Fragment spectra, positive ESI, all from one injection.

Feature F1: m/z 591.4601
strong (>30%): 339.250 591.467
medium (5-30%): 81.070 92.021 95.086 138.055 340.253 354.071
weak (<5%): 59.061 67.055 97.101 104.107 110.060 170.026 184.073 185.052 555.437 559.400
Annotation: Low-mass fragments fit 138.055 C7H8NO2+, 95.086 C7H11+, 81.070 C6H9+. RT = 7.0 min

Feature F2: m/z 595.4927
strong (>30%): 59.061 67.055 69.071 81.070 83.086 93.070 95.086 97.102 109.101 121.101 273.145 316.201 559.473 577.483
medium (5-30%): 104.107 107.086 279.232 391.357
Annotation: Best ion formula, uncertain: C36H67O6+. RT = 7.0 min.
Annotated peaks: m/z 67.055 C5H7+ | m/z 69.071 C5H9+ | m/z 81.070 C6H9+ | m/z 83.086 C6H11+ | m/z 93.070 C7H9+ | m/z 95.086 C7H11+ | m/z 97.102 C7H13+ | m/z 107.086 C8H11+ | m/z 109.101 C8H13+ | m/z 121.101 C9H13+ | m/z 279.232 C18H31O2+ | m/z 559.473 C36H63O4+ (2 H2O lost) | m/z 577.483 C36H65O5+ (H2O lost)

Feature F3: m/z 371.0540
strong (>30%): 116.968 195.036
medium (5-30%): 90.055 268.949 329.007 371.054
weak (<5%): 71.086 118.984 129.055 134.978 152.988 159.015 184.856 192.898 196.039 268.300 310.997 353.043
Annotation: Likely metal adduct ion. RT = 6.9 min

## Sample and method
Sample origin: Homo sapiens
MS platform: Q-Exactive MS
Study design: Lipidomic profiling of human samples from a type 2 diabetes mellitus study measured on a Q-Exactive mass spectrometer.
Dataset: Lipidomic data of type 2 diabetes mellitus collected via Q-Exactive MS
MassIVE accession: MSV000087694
